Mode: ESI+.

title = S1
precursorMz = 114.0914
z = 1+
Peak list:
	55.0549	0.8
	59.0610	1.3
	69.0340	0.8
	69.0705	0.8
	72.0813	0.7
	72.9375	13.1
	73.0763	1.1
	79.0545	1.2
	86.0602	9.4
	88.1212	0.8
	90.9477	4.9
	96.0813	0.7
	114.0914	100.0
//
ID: Composition C6H12NO+; not identified further. Eluted at 556 s.

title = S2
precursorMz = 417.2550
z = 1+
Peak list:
	57.0704	11.2 C4H9+
	76.0459	6.3
	80.9484	7.0
	227.7934	6.8
	242.1373	6.6
	247.8805	7.5
	249.0664	48.4 C13H14O3P+ (loss of C12H24)
	305.1304	44.7 C17H22O3P+ (loss of C8H16)
	313.3877	6.6
	361.1930	100.0 C21H30O3P+ (loss of C4H8)
//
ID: Ion C25H38O3P+, likely [M+H]+ of C25H37O3P; structure open. Estimated probability 0.89. Eluted at 544 s.
Possible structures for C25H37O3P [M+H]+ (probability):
CC(C)(C)c1ccc(OP(C)(=O)Oc2ccc(C(C)(C)C)cc2C(C)(C)C)cc1 (in silico): 0.08
Cc1ccc(OP(O)Oc2ccc(C(C)(C)C)cc2C(C)(C)C)c(C(C)(C)C)c1: 0.05
Cc1cc(C(C)(C)C)ccc1OP(O)Oc1ccc(C(C)(C)C)cc1C(C)(C)C: 0.04
not listed: 0.83

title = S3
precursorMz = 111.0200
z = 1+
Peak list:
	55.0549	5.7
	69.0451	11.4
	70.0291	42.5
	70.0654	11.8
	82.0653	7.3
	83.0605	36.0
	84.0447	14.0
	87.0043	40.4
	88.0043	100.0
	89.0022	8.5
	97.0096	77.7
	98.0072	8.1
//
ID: Formula: undetermined. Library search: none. Eluted at 573 s.

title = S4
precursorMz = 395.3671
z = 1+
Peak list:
	57.0704	22.3 C4H9+
	69.0702	23.1 C5H9+
	71.0858	22.2 C5H11+
	81.0700	49.6 C6H9+
	83.0857	17.5 C6H11+
	85.1012	21.1 C6H13+
	95.0857	35.6 C7H11+
	97.1011	18.8 C7H13+
	109.1013	18.2 C8H13+
	133.1014	36.3 C10H13+
	145.1013	63.6 C11H13+
	147.1168	38.8 C11H15+
	159.1170	48.8 C12H15+
	395.3669	100.0 C29H47+ precursor
//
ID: Ion C29H47+, likely [M+H-2H2O]+ of C29H50O2; structure open. Likely class: Steroids and steroid derivatives. Estimated probability 0.86. Eluted at 545 s.

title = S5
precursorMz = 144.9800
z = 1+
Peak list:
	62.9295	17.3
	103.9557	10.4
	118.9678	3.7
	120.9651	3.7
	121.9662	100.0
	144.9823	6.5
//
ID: Reads as inorganic or metal-containing ion. Estimated probability 0.80. Eluted at 583 s.

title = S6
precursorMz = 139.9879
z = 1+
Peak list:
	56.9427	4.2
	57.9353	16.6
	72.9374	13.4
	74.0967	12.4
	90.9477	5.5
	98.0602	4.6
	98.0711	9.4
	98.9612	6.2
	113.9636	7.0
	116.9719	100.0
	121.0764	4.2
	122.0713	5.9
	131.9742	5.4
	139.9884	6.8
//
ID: Reads as nickel adduct ion (NiC4H6N2+). Estimated probability 0.60. Eluted at 549 s.

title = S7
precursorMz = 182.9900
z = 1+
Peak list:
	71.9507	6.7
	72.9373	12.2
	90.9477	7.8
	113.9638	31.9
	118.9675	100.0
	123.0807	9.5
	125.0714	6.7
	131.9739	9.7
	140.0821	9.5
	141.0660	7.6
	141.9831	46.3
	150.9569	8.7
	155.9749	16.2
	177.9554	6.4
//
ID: Reads as inorganic or metal-containing ion. Estimated probability 0.80. Eluted at 558 s.

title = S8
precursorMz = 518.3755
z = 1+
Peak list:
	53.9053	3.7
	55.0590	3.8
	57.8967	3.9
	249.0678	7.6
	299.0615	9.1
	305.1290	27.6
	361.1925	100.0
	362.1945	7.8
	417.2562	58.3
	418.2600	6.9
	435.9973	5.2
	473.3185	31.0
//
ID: Precursor loses C2H7N to 473.3185. Formula candidates: C31H53NO3P+ (65% of fragment height). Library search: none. Eluted at 544 s.

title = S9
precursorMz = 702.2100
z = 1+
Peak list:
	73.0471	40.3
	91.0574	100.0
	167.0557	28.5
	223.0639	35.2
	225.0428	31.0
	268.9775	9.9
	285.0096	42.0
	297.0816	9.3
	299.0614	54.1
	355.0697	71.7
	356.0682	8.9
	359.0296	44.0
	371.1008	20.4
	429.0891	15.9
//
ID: Reads as siloxane background ion. Estimated probability 0.95. Eluted at 555 s.

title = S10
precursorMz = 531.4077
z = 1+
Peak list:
	57.0703	20.7 C4H9+
	66.0194	3.5
	71.0859	22.9 C5H11+
	73.0288	16.5 C3H5O2+
	77.0056	4.0 C2H5OS+
	85.1013	15.8 C6H13+
	97.1011	7.3 C7H13+
	101.9448	3.5
	105.0006	100.0 C3H5O2S+
	123.0117	4.7 C3H7O3S+
	130.1583	3.5
	149.9251	3.4
	251.0648	3.7
	347.2190	3.6
//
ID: Likely CCCCCCCCCCCCOC(=O)CCSCCC(=O)OCCCCCCC(O)CCCCC or a close isomer (C30H58O5S, [M+H]+). Estimated probability 0.85. Eluted at 583 s.
Possible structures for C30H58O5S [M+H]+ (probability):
Didodecyl 3,3'-sulphinylbispropionate, CCCCCCCCCCCCOC(=O)CC[S+]([O-])CCC(=O)OCCCCCCCCCCCC: 0.30
CCCCCCCCCCCCOC(=O)CCSCCC(=O)OCCCCCCC(O)CCCCC: 0.05
CCCCCCCCCCCCOC(=O)CCSCC(O)C(=O)OCCCCCCCCCCCC: 0.04
CC(C)CCCCCCCCCOC(=O)CC[S+]([O-])CCC(=O)OCCCCCCCCCC(C)C (in silico): 0.03
CCCCCCCCCCCCOC(=O)CCSCCC(=O)OCCCCCCCCCCCCO (in silico): 0.03
not listed: 0.55

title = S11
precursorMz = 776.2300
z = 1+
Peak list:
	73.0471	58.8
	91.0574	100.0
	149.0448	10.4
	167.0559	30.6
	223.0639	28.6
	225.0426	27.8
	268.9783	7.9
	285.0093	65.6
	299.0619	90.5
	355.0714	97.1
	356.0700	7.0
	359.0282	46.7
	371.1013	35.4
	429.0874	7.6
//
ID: Reads as siloxane background ion. Estimated probability 0.95. Eluted at 575 s.

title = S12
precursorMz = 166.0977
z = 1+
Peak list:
	83.0604	11.2 C4H7N2+ (loss of C4H5NO)
	84.0445	12.2 C4H6NO+ (loss of C4H6N2)
	115.9642	18.6
	116.9716	4.2
	124.0503	4.1 C5H6N3O+ (loss of C3H6)
	124.0870	100.0 C6H10N3+ (loss of C2H2O)
	125.0710	18.9 C6H9N2O+ (loss of C2H3N)
	125.0823	39.3
	125.0905	5.2
	142.9673	3.2
	148.0867	12.7 C8H10N3+ (loss of H2O)
	149.0709	31.8 C8H9N2O+ (loss of NH3)
	150.0656	3.5
	166.0975	84.1 C8H12N3O+ precursor
//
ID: Ion C8H12N3O+, likely [M+H]+ of C8H11N3O; structure open. Estimated probability 0.85. Eluted at 571 s.
Possible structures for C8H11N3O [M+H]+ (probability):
N-(2,5-dimethylpyrimidin-4-yl)acetamide, CC(=O)Nc1nc(C)ncc1C (in silico): 0.09
CC(=O)Nc1cnc(C)nc1C (in silico): 0.04
CC(=O)Nc1nc(C)cnc1C (in silico): 0.04
not listed: 0.83

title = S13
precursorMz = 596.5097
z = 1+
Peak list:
	57.0703	27.1 C4H9+
	62.0314	3.9
	71.0858	25.7 C5H11+
	83.0855	6.1 C6H11+
	85.1013	10.9 C6H13+
	89.0598	100.0
	97.1012	8.9 C7H13+
	97.9534	5.2
	133.0861	47.3
	177.1113	7.4
	177.2215	4.8
	222.0770	5.3
//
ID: Ion C32H70NO8+, likely [M+NH4]+ of C32H66O8; structure open. Likely class: Organooxygen compounds. Estimated probability 0.84. Eluted at 551 s.
Possible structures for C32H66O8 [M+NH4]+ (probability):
CCCCCCCCCCCCCCCCCCOCCOCCOCCOCCOCCOCCOCCO: 0.49
not listed: 0.51

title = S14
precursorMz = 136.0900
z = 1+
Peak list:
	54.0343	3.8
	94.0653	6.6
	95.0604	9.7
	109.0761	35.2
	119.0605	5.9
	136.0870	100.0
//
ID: Formula: undetermined. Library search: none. Eluted at 567 s.

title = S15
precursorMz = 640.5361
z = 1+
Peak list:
	57.0704	28.8 C4H9+
	71.0858	26.6 C5H11+
	73.0650	5.1 C4H9O+
	79.9858	3.8
	85.1013	14.2 C6H13+
	89.0597	100.0
	97.1010	5.7 C7H13+
	133.0860	54.0
	153.8684	3.7
	177.1119	8.4
	239.2676	5.0
	283.2632	6.2 C18H35O2+
	406.9430	4.6
	621.4087	4.0
//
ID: Tentatively CCCCCCCCCCCCCCCCCCOCCOCCOCCOCCOCCOCCOCCOCCO or a related isomer (C34H70O9, [M+NH4]+). Estimated probability 0.61. Eluted at 550 s.
Possible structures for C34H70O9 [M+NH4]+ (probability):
CCCCCCCCCCCCCCCCCCOCCOCCOCCOCCOCCOCCOCCOCCO: 0.61
not listed: 0.39

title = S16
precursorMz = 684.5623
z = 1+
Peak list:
	57.0704	12.1 C4H9+
	71.0859	33.7 C5H11+
	83.0859	6.1 C6H11+
	85.1014	9.1 C6H13+
	89.0598	100.0
	117.0912	4.9 C6H13O2+
	133.0859	61.7
	177.1124	7.9
	263.3092	4.8
	304.7524	5.0
	348.2684	5.7 C25H34N+
	548.7466	5.2
	582.7553	5.5
	598.9919	5.8
//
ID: Tentatively CCCCCCCCCCCCCCCCCCOCCOCCOCCOCCOCCOCCOCCOCCOCCO or a related isomer (C36H74O10, [M+NH4]+). Estimated probability 0.66. Eluted at 549 s.
Possible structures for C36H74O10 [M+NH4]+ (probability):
CCCCCCCCCCCCCCCCCCOCCOCCOCCOCCOCCOCCOCCOCCOCCO: 0.66
not listed: 0.34

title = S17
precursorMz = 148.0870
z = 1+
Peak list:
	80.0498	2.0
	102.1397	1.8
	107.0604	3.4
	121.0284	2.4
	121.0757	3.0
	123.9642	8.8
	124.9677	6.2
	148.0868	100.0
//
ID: Best ion formula, uncertain: C8H10N3+. Eluted at 563 s.

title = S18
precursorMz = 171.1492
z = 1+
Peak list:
	57.0702	3.3
	72.0447	59.0 C3H6NO+ (loss of C6H13N)
	72.9373	3.0
	83.0857	16.5 C6H11+ (loss of C3H8N2O)
	89.0710	91.2 C3H9N2O+ (loss of C6H10)
	147.9451	4.2
	148.9773	3.8
	171.1492	100.0 C9H19N2O+ precursor
//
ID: Ion C9H19N2O+, likely [M+H]+ of C9H18N2O; structure open. Estimated probability 0.90. Eluted at 545 s.
Possible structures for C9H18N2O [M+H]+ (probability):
3-Cyclohexyl-1,1-dimethylurea, CN(C)C(=O)NC1CCCCC1: 0.22
not listed: 0.78

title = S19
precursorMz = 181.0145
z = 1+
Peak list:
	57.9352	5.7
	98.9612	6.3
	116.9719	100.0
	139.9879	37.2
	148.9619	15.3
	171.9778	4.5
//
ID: Reads as inorganic or metal-containing ion. Estimated probability 0.80. Eluted at 580 s.

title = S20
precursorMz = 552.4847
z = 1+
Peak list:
	57.0703	22.8 C4H9+
	71.0858	17.4 C5H11+
	73.0651	4.3 C4H9O+
	85.1013	20.8 C6H13+
	89.0598	100.0
	97.1010	3.7
	133.0859	38.4
	177.1130	5.9
	299.3491	3.7
	479.9041	3.6
	535.4555	4.7 C30H63O7+ (loss of NH3)
//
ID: Tentatively CCCCCCCCCCCCCCCCCCOCCOCCOCCOCCOCCOCCO or a related isomer (C30H62O7, [M+NH4]+). Estimated probability 0.66. Eluted at 552 s.
Possible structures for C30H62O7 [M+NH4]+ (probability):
CCCCCCCCCCCCCCCCCCOCCOCCOCCOCCOCCOCCO: 0.66
not listed: 0.34

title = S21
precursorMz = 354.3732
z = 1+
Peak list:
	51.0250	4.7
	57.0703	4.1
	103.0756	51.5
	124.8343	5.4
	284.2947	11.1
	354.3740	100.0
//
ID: Best ion formula, uncertain: C23H48NO+. Eluted at 561 s.

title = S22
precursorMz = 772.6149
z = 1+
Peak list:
	56.0142	6.5
	57.0704	15.4 C4H9+
	71.0859	10.6 C5H11+
	73.0652	6.7 C4H9O+
	85.1014	14.7 C6H13+
	89.0598	100.0 C4H9O2+
	117.0913	7.7 C6H13O2+
	133.0859	45.9 C6H13O3+
	177.1117	6.9 C8H17O4+
	373.9190	6.7
	379.0796	6.9
	409.7909	6.5
	518.9973	6.5
	550.0764	7.7
//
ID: Tentatively CCCCCCCCCCCCCCCCCCOCCOCCOCCOCCOCCOCCOCCOCCOCCOCCOCCO or a related isomer (C40H82O12, [M+NH4]+). Estimated probability 0.55. Eluted at 546 s.
Possible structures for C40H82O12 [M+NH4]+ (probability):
CCCCCCCCCCCCCCCCCCOCCOCCOCCOCCOCCOCCOCCOCCOCCOCCOCCO: 0.55
not listed: 0.45

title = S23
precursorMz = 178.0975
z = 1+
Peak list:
	58.0655	6.8 C3H8N+ (loss of C6H4N2O)
	88.0215	12.5
	94.0189	5.5
	94.0654	6.3 C6H8N+ (loss of C3H4N2O)
	95.0604	6.9 C5H7N2+ (loss of C4H5NO)
	119.0491	11.2 C8H7O+ (loss of CH5N3)
	123.0905	5.9
	136.0872	34.7 C7H10N3+ (loss of C2H2O)
	137.0708	7.8 C7H9N2O+ (loss of C2H3N)
	140.9519	7.0
	150.1021	7.8 C8H12N3+ (loss of CO)
	155.9746	13.6
	161.0705	6.4 C9H9N2O+ (loss of NH3)
	178.0965	100.0 C9H12N3O+ precursor
//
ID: Ion C9H12N3O+, likely [M+H]+ of C9H11N3O; structure open. A better scan would help confirm this. Estimated probability 0.80. Eluted at 547 s.

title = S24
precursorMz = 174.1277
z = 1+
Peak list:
	60.0537	2.5
	118.0650	4.1 C8H8N+ (loss of C4H8)
	118.1388	3.0
	131.0721	3.6 C9H9N+•
	132.0811	22.7 C9H10N+ (loss of C3H6)
	133.0497	3.4
	133.9271	4.1
	145.0887	4.3 C10H11N+•
	151.9392	17.7
	156.0358	3.4
	174.1275	100.0 C12H16N+ precursor
//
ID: Likely 2,2,4-Trimethyl-1,2-dihydroquinoline, CC1=CC(C)(C)Nc2ccccc21 (C12H15N, [M+H]+). Estimated probability 0.76. Eluted at 566 s.
Possible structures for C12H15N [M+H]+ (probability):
2,2,4-Trimethyl-1,2-dihydroquinoline, CC1=CC(C)(C)Nc2ccccc21: 0.76
not listed: 0.24

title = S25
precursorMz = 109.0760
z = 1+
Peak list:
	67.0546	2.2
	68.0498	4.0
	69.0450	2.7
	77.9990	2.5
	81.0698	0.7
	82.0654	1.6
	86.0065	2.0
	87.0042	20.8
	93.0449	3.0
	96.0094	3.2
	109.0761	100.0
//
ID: Ion C6H9N2+, likely [M+H]+ of C6H8N2; structure open. Eluted at 558 s.

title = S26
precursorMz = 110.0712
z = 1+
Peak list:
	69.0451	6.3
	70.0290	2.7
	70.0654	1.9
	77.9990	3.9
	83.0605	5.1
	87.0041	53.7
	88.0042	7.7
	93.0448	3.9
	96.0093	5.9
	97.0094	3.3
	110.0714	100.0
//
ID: Ion C5H8N3+, likely [M+H]+ of C5H7N3; structure open. Eluted at 551 s.

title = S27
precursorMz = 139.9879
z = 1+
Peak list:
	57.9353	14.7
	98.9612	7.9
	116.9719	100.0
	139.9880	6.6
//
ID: Reads as inorganic or metal-containing ion. Estimated probability 0.80. Eluted at 579 s.

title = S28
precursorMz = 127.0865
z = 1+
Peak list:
	57.9353	20.8
	58.0656	16.4 C3H8N+ (loss of C3H3NO)
	59.0609	66.1 C2H7N2+ (loss of C4H4O)
	69.0339	25.6 C4H5O+ (loss of C2H6N2)
	84.0446	7.0 C4H6NO+ (loss of C2H5N)
	84.0557	4.9
	85.0398	7.2 C3H5N2O+ (loss of C3H6)
	85.0592	4.5
	85.0763	34.7 C4H9N2+ (loss of C2H2O)
	86.0351	5.1
	86.0599	4.6 C4H8NO+ (loss of C2H3N)
	99.0920	15.3 C5H11N2+ (loss of CO)
	116.9717	14.9
	127.0870	100.0 C6H11N2O+ precursor
//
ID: Ion C6H11N2O+, likely [M+H]+ of C6H10N2O; structure open. Estimated probability 0.90. Eluted at 550 s.
Possible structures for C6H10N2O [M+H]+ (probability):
2,4-dimethyl-4,5-dihydro-1H-pyrimidin-6-one, CC1=NC(C)CC(=O)N1: 0.45
2-methyl-1,4,5,6-tetrahydro-1,3-diazepin-7-one, CC1=NCCCC(=O)N1: 0.06
not listed: 0.49

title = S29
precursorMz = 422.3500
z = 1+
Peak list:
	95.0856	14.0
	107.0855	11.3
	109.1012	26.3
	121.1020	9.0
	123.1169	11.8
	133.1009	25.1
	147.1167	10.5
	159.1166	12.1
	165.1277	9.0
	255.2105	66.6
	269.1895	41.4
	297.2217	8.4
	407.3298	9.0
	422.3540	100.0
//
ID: By mass alone: 165.1277 C11H17O+, 159.1166 C12H15+, 147.1167 C11H15+, 133.1009 C10H13+, 123.1169 C9H15+, 109.1012 C8H13+, 107.0855 C8H11+, 95.0856 C7H11+. Formula: undetermined. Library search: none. Eluted at 544 s.

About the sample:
Sample origin: Homo sapiens
Acquired on: Q Exactive
Sample metadata: material: saliva; time: 10:00 h; extract: 80% methanol
Title: SEED - Saliva Dataset
Repository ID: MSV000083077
